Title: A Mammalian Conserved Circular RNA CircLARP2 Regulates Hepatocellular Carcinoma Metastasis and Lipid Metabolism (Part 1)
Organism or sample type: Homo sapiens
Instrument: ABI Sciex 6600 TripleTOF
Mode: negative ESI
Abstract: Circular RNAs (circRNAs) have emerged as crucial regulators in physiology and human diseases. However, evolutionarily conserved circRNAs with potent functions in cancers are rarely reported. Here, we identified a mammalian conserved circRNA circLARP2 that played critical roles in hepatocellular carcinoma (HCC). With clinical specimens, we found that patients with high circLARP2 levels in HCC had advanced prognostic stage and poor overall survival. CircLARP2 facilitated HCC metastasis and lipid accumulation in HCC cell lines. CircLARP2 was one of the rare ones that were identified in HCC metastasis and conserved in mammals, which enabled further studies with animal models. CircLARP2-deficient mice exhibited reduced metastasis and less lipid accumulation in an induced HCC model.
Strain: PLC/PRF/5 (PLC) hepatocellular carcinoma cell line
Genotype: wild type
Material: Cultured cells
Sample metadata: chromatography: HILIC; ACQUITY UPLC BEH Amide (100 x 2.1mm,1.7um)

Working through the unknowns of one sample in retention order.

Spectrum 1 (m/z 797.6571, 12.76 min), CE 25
797.657 100 precursor
168.043 34 C4H11NO4P-
78.958 13
Annotation: Probably SM 41:2;O2, C46H91N2O6P, as [M-H]-.

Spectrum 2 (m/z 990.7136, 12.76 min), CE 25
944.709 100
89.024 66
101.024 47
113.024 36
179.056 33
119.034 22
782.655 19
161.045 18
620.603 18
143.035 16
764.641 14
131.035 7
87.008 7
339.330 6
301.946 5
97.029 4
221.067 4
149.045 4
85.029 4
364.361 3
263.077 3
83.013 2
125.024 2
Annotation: Composition C53H100NO15-; not identified further.

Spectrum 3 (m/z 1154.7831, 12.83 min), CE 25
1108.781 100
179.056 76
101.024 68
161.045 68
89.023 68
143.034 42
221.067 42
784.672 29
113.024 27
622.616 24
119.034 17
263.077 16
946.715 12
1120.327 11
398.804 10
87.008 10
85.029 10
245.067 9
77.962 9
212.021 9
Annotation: Composition C59H112NO20-; not identified further.

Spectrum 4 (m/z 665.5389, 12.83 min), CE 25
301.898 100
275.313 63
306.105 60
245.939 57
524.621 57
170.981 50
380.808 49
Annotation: Tentative composition C40H73O7-. Some main peaks are unassigned, so the spectrum may be mixed.

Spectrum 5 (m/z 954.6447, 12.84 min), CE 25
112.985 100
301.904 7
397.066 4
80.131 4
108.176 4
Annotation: Tentative composition C50H94NNaO12P-. This ion alone may not settle the call.

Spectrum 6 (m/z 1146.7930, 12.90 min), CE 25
179.056 100 C6H11O6-
89.024 84
101.024 70 C4H5O3-
161.045 61 C6H9O5-
221.068 57 C8H13O7-
1146.788 48 precursor
143.034 40
113.024 31 C5H5O3-
822.690 29
119.035 27 C4H7O4-
263.079 26
660.635 22
635.705 10
87.008 9 C3H3O3-
85.029 9 C4H5O2-
286.997 8
112.984 8
183.051 7 C5H11O7-
Annotation: [M-H]- of C61H113NO18; a weak lead is CCCCCCCCCC=CCCCCCCCC(=O)NC(COC1OC(CO)C(OC2OC(CO)C(OC3OC(CO)C(O)C(O)C3O)C(O)C2O)C(O)C1O)C(O)C=CCCCCCCCCCCCCCCCCCCC or something close to it. This ion alone may not settle the call.

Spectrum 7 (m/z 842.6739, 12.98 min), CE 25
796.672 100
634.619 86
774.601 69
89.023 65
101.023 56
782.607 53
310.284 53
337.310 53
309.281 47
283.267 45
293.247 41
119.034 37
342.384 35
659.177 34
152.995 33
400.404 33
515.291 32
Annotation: Tentative composition C48H92NO10-.

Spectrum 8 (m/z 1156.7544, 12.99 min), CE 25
1120.773 100 C59H110NO18- loss of HCl
179.056 94
301.949 71 CH4NO17-
221.067 67 C8H13O7-
101.024 60 C4H5O3-
143.034 54
796.671 52 C47H90NO8-
161.046 47 C6H9O5-
89.024 46
119.034 39
163.852 37
Annotation: [M+Cl]- of C59H111NO18; a weak lead is CCCCCCCCCCCCCCC=CC(O)C(COC1OC(COC2OC(CO)C(OC3OC(CO)C(O)C(O)C3O)C(O)C2O)C(O)C(O)C1O)NC(=O)CCCCCCCCCCCCCCCCCCCCC or something close to it. Likely class: Sphingolipids. This ion alone may not settle the call.

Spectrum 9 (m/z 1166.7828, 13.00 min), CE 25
1120.778 100 C59H110NO18- loss of CH2O2
179.056 90 C6H11O6-
161.045 67 C6H9O5-
89.024 63
101.024 60
221.067 50 C8H13O7-
143.035 40 C6H7O4-
796.670 40 C47H90NO8-
113.024 29
119.034 24
263.077 22 C10H15O8-
634.617 22
958.725 11 C53H100NO13-
87.008 8 C3H3O3-
85.029 6 C4H5O2-
97.029 6 C5H5O2-
131.035 6 C5H7O4-
125.024 6 C6H5O3-
245.069 5
149.045 4
778.665 4
221.090 4
301.944 4
83.013 4
341.109 3
383.124 3
115.039 3
95.013 3
263.103 2
1048.860 2
101.859 2
Annotation: Tentative composition C60H112NO20-. This ion alone may not settle the call.

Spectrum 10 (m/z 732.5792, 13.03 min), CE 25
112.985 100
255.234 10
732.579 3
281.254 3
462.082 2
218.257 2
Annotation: Composition C42H77F3NO5-; not identified further. This ion alone may not settle the call.

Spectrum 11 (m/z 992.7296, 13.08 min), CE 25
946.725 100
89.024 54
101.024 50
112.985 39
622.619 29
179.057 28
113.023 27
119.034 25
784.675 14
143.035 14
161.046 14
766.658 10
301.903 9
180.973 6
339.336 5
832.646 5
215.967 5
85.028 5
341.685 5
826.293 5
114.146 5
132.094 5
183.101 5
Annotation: Composition C53H102NO15-; not identified further.

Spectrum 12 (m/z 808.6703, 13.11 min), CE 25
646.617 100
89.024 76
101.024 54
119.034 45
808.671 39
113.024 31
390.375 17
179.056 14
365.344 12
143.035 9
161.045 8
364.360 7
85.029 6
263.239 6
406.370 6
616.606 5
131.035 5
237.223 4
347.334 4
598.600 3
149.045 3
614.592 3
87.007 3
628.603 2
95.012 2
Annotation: [M-H]- of HexCer 42:2;O2, C48H91NO8.

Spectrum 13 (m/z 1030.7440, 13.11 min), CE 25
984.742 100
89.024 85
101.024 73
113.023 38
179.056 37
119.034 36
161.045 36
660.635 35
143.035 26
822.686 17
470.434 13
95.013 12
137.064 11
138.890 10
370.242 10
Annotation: Composition C56H104NO15-; not identified further.

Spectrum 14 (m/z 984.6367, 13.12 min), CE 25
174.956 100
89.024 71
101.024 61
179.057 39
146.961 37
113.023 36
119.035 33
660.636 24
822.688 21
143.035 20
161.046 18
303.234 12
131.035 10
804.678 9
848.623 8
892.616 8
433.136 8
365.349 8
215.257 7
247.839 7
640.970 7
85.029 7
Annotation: Unknown.

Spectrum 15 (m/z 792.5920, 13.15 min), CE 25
303.234 100 C20H31O2-
255.234 21 C16H31O2-
792.594 18 precursor
506.362 11 C26H53NO6P-
259.244 9 C19H31-
732.600 9
329.247 4
108.093 4
430.112 3
182.196 3
183.127 3
Annotation: Probably PC O-38:5, C46H84NO7P, as [M-H]-.

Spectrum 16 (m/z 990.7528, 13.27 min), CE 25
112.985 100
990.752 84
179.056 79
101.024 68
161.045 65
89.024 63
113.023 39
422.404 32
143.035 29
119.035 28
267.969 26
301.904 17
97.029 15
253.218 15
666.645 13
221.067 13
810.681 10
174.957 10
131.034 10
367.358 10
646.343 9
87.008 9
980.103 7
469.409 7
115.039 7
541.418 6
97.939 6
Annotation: Tentative composition C54H104NO14-. This ion alone may not settle the call.
